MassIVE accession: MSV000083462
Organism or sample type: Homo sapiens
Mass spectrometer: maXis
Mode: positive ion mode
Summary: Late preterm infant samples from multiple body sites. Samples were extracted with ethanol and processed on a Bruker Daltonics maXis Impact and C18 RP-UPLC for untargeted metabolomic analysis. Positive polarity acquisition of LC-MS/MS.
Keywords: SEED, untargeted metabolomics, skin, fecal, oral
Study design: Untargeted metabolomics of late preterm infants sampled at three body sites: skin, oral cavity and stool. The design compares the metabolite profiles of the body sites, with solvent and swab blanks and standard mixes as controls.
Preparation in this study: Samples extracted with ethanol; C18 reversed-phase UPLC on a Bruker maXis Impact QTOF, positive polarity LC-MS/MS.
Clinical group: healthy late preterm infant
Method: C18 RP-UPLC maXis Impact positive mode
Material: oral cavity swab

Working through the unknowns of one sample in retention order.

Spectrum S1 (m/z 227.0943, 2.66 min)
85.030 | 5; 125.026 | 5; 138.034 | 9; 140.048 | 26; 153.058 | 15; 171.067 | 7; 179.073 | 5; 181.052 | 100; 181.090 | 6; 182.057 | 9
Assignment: The ion is C11H15O5+. A better scan would help confirm this. Much of the strong signal is not assigned to this ion.

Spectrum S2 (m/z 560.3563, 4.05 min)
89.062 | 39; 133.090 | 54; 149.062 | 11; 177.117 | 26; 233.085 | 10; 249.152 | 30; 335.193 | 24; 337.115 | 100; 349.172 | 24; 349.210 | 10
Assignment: Unknown.

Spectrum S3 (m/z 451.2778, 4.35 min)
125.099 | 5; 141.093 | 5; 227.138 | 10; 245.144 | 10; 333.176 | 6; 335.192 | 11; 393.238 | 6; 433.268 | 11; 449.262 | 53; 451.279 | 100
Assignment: Neutral losses: H2O to 433.268. Fragments with one fitting formula: 141.093 C8H13O2+.
